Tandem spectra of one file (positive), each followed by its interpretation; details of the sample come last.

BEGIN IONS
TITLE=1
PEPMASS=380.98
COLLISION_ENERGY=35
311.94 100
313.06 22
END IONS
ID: Reads as inorganic or metal-containing ion. RT = 41.2 min

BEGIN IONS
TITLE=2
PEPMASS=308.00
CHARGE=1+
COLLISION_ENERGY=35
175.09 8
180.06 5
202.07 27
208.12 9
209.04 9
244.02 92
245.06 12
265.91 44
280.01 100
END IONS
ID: Reads as inorganic or metal-containing ion. This scan alone may not settle the call. RT = 56.9 min

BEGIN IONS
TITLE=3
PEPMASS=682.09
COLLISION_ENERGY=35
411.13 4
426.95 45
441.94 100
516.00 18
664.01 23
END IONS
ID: Reads as inorganic or metal-containing ion. RT = 40.2 min

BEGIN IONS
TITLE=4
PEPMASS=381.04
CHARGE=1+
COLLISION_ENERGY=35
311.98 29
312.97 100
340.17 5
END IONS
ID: Reads as inorganic or metal-containing ion. RT = 30.7 min

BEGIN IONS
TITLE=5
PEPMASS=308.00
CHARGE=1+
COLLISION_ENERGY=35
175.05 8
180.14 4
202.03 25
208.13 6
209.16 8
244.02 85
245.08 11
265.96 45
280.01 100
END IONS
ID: Reads as inorganic or metal-containing ion. This scan alone may not settle the call. RT = 55.3 min

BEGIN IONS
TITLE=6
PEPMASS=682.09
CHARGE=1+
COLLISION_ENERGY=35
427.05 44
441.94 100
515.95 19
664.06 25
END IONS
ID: Reads as inorganic or metal-containing ion. This scan alone may not settle the call. RT = 41.5 min

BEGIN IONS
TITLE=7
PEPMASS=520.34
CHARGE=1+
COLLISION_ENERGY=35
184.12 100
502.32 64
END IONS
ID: Best ion formula, uncertain: C26H51NO7P+. This scan alone may not settle the call. RT = 39.4 min

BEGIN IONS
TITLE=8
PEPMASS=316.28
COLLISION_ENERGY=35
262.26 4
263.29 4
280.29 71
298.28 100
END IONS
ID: Best ion formula, uncertain: C18H38NO3+. This scan alone may not settle the call. RT = 34.5 min

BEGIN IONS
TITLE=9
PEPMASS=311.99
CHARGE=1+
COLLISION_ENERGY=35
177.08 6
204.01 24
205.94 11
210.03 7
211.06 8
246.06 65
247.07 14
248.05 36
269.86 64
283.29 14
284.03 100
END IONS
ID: Reads as inorganic or metal-containing ion. This scan alone may not settle the call. RT = 55.7 min

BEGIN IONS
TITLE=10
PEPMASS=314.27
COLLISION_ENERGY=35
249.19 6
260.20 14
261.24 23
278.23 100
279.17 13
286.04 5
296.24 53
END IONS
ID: Best ion formula, uncertain: C18H36NO3+. This scan alone may not settle the call. RT = 33.1 min

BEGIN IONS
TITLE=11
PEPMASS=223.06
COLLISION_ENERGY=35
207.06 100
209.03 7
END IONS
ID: Reads as siloxane background ion. This scan alone may not settle the call. RT = 28.9 min

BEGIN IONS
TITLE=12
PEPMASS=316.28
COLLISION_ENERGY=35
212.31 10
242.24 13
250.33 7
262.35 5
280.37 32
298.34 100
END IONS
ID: Best ion formula, uncertain: C18H38NO3+. This scan alone may not settle the call. RT = 33.7 min

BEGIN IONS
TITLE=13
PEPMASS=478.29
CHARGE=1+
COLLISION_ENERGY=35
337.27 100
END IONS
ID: Best ion formula, uncertain: C23H45NO7P+. RT = 39.2 min

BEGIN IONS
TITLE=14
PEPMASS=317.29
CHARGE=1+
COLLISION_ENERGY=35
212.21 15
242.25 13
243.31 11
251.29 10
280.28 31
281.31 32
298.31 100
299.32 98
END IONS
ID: Best ion formula, uncertain: C18H38NO3+. The selected precursor is its M+1 isotope peak. RT = 33.7 min

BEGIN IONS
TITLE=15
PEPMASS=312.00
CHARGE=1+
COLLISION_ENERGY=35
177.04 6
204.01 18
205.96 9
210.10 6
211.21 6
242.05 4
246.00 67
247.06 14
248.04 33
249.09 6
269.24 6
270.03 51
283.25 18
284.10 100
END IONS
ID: Reads as inorganic or metal-containing ion. This scan alone may not settle the call. RT = 55.2 min

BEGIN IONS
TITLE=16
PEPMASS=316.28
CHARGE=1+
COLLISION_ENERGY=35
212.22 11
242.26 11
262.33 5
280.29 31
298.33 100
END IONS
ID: Best ion formula, uncertain: C18H38NO3+. This scan alone may not settle the call. RT = 33.7 min

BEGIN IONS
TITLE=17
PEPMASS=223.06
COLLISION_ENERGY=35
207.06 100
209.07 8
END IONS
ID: Reads as siloxane background ion. This scan alone may not settle the call. The spectrum may be mixed. RT = 28.9 min

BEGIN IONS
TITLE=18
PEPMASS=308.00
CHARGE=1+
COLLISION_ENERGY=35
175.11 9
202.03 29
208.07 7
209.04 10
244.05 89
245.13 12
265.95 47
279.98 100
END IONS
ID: Reads as inorganic or metal-containing ion. This scan alone may not settle the call. RT = 56.0 min

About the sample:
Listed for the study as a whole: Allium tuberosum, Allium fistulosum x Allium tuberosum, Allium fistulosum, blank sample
MS platform: LTQ-FT (Thermo Fisher Scientific)
Run details: cultivar: Nissatonegi; organism: Allium fistulosum; tissue: leaf
Project: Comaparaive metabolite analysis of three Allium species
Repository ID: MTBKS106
